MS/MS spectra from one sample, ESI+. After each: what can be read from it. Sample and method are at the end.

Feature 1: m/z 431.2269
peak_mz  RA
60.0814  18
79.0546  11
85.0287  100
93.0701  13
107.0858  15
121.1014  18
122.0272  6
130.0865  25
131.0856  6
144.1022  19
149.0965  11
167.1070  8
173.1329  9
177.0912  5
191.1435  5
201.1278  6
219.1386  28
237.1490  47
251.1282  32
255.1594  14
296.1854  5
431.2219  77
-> By mass alone: 173.1329 C13H17+, 149.0965 C10H13O+, 144.1022 C7H14NO2+, 131.0856 C10H11+, 130.0865 C6H12NO2+, 121.1014 C9H13+, 107.0858 C8H11+, 93.0701 C7H9+, 85.0287 C4H5O2+, 79.0546 C6H7+, 60.0814 C3H10N+. Often a marker: 85.0287 (the acylcarnitine marker); isomers are possible. RT = 2.3 min

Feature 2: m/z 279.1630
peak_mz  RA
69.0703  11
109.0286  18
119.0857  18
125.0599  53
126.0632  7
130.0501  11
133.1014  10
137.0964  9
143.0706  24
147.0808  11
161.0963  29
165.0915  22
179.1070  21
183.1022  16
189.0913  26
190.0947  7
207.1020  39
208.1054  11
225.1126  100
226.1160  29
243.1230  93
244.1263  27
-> By mass alone: 133.1014 C10H13+, 119.0857 C9H11+, 69.0703 C5H9+. RT = 2.1 min

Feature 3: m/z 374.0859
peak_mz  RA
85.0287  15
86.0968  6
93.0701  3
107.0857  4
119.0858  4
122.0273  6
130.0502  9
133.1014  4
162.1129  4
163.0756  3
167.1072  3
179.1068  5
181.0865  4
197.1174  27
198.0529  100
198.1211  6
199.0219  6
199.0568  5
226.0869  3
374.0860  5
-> Losses from the precursor: C6H8O6 to 198.0529. By mass alone: 130.0502 C5H8NO3+, 86.0968 C5H12N+, 85.0287 C4H5O2+. RT = 2.3 min

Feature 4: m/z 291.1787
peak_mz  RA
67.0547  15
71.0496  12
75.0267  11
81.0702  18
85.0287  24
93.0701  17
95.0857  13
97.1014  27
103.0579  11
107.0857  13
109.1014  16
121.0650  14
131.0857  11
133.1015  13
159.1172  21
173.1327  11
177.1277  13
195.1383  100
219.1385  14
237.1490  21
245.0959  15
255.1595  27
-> C14H27O6+; most likely C14H26O6 as [M+H]+. No structure assigned. Estimated probability 0.88. RT = 2.1 min.
Annotated peaks: 67.0547: C5H7+; 71.0496: C4H7O+; 81.0702: C6H9+; 85.0287: C4H5O2+; 93.0701: C7H9+; 95.0857: C7H11+; 97.1014: C7H13+; 107.0857: C8H11+; 109.1014: C8H13+; 121.0650: C8H9O+; 131.0857: C10H11+; 133.1015: C10H13+; 159.1172: C12H15+; 173.1327: C13H17+; 177.1277: C12H17O+; 195.1383: C12H19O2+ (loss of C2H8O4); 219.1385: C14H19O2+ (loss of H8O4); 237.1490: C14H21O3+ (loss of 3 H2O); 255.1595: C14H23O4+ (loss of 2 H2O)

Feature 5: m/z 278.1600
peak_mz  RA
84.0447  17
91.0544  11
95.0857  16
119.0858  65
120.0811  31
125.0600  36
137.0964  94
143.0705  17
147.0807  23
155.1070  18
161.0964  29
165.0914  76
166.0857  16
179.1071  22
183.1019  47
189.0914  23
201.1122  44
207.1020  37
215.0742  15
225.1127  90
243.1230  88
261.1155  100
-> Composition C12H24NO6+; not identified further. Estimated probability 0.99. RT = 2.2 min.
Annotated peaks: 91.0544: C7H7+; 95.0857: C7H11+; 119.0858: C9H11+; 125.0600: C7H9O2+; 137.0964: C9H13O+; 143.0705: C7H11O3+; 147.0807: C10H11O+; 155.1070: C9H15O2+; 161.0964: C11H13O+; 165.0914: C10H13O2+; 166.0857: C9H12NO2+; 179.1071: C11H15O2+ (loss of CH9NO4); 183.1019: C10H15O3+ (loss of C2H9NO3); 189.0914: C12H13O2+ (loss of H11NO4); 201.1122: C10H17O4+ (loss of C2H7NO2); 207.1020: C12H15O3+ (loss of H9NO3); 225.1127: C12H17O4+ (loss of 2 H2O + NH3); 243.1230: C12H19O5+ (loss of H2O + NH3)

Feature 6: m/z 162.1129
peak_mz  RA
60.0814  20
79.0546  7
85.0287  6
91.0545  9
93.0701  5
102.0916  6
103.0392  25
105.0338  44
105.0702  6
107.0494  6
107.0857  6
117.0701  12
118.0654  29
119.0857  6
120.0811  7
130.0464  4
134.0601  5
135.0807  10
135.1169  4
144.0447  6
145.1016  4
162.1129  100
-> Composition C7H16NO3+; not identified further. RT = 2.2 min

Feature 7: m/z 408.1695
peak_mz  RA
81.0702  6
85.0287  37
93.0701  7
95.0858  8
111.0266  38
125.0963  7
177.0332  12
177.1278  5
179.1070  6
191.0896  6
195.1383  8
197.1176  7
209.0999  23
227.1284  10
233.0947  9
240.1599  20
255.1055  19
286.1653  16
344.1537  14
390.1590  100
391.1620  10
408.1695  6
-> Losses from the precursor: H2O to 390.1590, CH2O2 + H2O to 344.1537. By mass alone: 125.0963 C8H13O+, 95.0858 C7H11+, 93.0701 C7H9+, 85.0287 C4H5O2+, 81.0702 C6H9+. Tentative formulas, best first: C17H30NO8S+ 0.45. RT = 2.1 min

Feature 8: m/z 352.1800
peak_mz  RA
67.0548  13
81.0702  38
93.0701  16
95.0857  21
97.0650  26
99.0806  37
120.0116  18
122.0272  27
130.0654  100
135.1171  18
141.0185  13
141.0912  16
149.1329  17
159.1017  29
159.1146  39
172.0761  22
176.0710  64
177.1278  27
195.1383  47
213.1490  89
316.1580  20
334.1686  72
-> C15H30NO6S+; most likely C15H29NO6S as [M+H]+. No structure assigned. Likely class: Carboxylic acids and derivatives. Estimated probability 0.90. RT = 2.2 min.
Annotated peaks: 67.0548: C5H7+; 81.0702: C6H9+; 93.0701: C7H9+; 95.0857: C7H11+; 97.0650: C6H9O+; 99.0806: C6H11O+; 120.0116: C3H6NO2S+; 122.0272: C3H8NO2S+; 130.0654: C9H8N+; 135.1171: C10H15+; 141.0185: C6H5O4+; 141.0912: C8H13O2+; 149.1329: C11H17+; 159.1017: C8H15O3+; 172.0761: C11H10NO+; 176.0710: C10H10NO2+; 177.1278: C12H17O+; 195.1383: C12H19O2+; 213.1490: C12H21O3+; 316.1580: C15H26NO4S+ (loss of 2 H2O); 334.1686: C15H28NO5S+ (loss of H2O)

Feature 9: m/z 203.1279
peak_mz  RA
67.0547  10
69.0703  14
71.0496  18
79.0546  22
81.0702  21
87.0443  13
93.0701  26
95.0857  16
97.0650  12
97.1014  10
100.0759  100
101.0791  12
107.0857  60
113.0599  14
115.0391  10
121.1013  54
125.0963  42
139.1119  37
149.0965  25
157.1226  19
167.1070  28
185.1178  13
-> C10H19O4+; most likely C10H18O4 as [M+H]+. No structure assigned. Estimated probability 0.90. RT = 2.3 min.
Annotated peaks: 67.0547: C5H7+; 69.0703: C5H9+; 71.0496: C4H7O+; 79.0546: C6H7+; 81.0702: C6H9+; 87.0443: C4H7O2+; 93.0701: C7H9+; 95.0857: C7H11+; 97.0650: C6H9O+; 97.1014: C7H13+; 107.0857: C8H11+ (loss of C2H8O4); 113.0599: C6H9O2+ (loss of C4H10O2); 115.0391: C5H7O3+ (loss of C5H12O); 121.1013: C9H13+ (loss of CH6O4); 125.0963: C8H13O+ (loss of C2H6O3); 139.1119: C9H15O+ (loss of CH2O2 + H2O); 149.0965: C10H13O+ (loss of 3 H2O); 157.1226: C9H17O2+ (loss of CH2O2); 167.1070: C10H15O2+ (loss of 2 H2O); 185.1178: C10H17O3+ (loss of H2O)

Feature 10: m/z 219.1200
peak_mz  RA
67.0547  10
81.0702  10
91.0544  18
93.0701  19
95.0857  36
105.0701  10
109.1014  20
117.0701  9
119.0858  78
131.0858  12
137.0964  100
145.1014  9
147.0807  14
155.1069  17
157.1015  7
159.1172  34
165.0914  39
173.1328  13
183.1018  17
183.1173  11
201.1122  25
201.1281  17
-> By mass alone: 173.1328 C13H17+, 159.1172 C12H15+, 157.1015 C12H13+, 145.1014 C11H13+, 131.0858 C10H11+, 119.0858 C9H11+, 117.0701 C9H9+, 109.1014 C8H13+, 105.0701 C8H9+, 95.0857 C7H11+, 93.0701 C7H9+, 91.0544 C7H7+, 81.0702 C6H9+, 67.0547 C5H7+. Often a marker: 91.0544 (benzyl or tropylium); isomers are possible. RT = 2.3 min

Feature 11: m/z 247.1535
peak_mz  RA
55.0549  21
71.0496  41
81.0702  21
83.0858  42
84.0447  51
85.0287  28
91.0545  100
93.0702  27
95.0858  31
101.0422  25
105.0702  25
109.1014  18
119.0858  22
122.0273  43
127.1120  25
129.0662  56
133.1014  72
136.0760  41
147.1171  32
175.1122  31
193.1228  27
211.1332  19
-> Losses from the precursor: 2 H2O to 211.1332, 3 H2O to 193.1228. By mass alone: 147.1171 C11H15+, 136.0760 C8H10NO+, 133.1014 C10H13+, 127.1120 C8H15O+, 119.0858 C9H11+, 109.1014 C8H13+, 105.0702 C8H9+, 95.0858 C7H11+, 93.0702 C7H9+, 91.0545 C7H7+, 85.0287 C4H5O2+, 84.0447 C4H6NO+, 83.0858 C6H11+, 81.0702 C6H9+, 71.0496 C4H7O+, 55.0549 C4H7+. Often a marker: 136.0760 (tyrosine immonium), 91.0545 (benzyl or tropylium), 84.0447 (glutamate or glutamine fragment); isomers are possible. RT = 2.3 min

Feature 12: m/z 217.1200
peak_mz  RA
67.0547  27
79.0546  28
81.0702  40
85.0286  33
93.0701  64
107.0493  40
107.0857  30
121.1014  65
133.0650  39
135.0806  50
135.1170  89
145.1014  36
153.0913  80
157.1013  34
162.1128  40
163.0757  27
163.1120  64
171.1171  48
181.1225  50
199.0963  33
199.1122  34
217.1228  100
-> By mass alone: 163.1120 C11H15O+, 162.1128 C7H16NO3+, 145.1014 C11H13+, 135.1170 C10H15+, 135.0806 C9H11O+, 121.1014 C9H13+, 107.0857 C8H11+, 107.0493 C7H7O+, 93.0701 C7H9+, 85.0286 C4H5O2+, 81.0702 C6H9+, 79.0546 C6H7+, 67.0547 C5H7+. Tentative formulas, best first: C12H18NaO2+ 0.08. RT = 2.3 min

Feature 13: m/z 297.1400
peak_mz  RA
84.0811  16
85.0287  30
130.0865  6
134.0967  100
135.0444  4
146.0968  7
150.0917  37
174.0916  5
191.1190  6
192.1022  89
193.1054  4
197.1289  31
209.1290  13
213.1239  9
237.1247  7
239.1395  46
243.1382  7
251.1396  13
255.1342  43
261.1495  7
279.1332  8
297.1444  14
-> By mass alone: 150.0917 C9H12NO+, 146.0968 C10H12N+, 134.0967 C9H12N+, 130.0865 C6H12NO2+, 85.0287 C4H5O2+, 84.0811 C5H10N+. Often a marker: 84.0811 (lysine or pipecolate immonium); isomers are possible. RT = 2.2 min

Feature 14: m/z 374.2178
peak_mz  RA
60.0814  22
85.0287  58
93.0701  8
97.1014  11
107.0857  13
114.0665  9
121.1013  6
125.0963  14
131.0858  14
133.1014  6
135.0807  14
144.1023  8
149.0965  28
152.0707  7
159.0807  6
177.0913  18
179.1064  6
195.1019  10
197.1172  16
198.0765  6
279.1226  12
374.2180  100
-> C18H32NO7+; most likely C18H31NO7 as [M+H]+. No structure assigned. Estimated probability 0.78. RT = 2.1 min.
Annotated peaks: 60.0814: C3H10N+; 85.0287: C4H5O2+; 93.0701: C7H9+; 97.1014: C7H13+; 107.0857: C8H11+; 121.1013: C9H13+; 125.0963: C8H13O+; 131.0858: C10H11+; 133.1014: C10H13+; 135.0807: C9H11O+; 144.1023: C7H14NO2+; 149.0965: C10H13O+; 152.0707: C8H10NO2+; 159.0807: C11H11O+; 177.0913: C11H13O2+; 179.1064: C11H15O2+; 195.1019: C11H15O3+; 197.1172: C11H17O3+; 198.0765: C9H12NO4+; 279.1226: C15H19O5+ (loss of C3H13NO2); 374.2180: C18H32NO7+ (precursor)

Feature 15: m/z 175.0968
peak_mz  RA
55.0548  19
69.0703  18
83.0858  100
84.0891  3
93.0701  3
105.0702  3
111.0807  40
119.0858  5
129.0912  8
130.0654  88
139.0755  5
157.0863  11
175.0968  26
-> Tentatively Suberic acid, O=C(O)CCCCCCC(=O)O (C8H14O4, [M+H]+). Likely class: Fatty Acyls. Estimated probability 0.54. RT = 2.3 min.
Structure candidates for C8H14O4 [M+H]+, most likely first: Suberic acid, O=C(O)CCCCCCC(=O)O 0.54; something else 0.46
Annotated peaks: 55.0548: C4H7+; 69.0703: C5H9+; 83.0858: C6H11+ (loss of C2H4O4); 111.0807: C7H11O+ (loss of CH2O2 + H2O); 129.0912: C7H13O2+ (loss of CH2O2); 139.0755: C8H11O2+ (loss of 2 H2O); 157.0863: C8H13O3+ (loss of H2O); 175.0968: C8H15O4+ (precursor)

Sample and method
Organism: Homo sapiens
Instrument: Q Exactive
Preparation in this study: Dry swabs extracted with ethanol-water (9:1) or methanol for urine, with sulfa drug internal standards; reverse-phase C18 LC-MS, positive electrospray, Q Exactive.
Clinical group: healthy
Material: urine
Extract: methanol
Method: C18 positive ESI, Q Exactive
Data set: Amerindians UrbanizationGradient
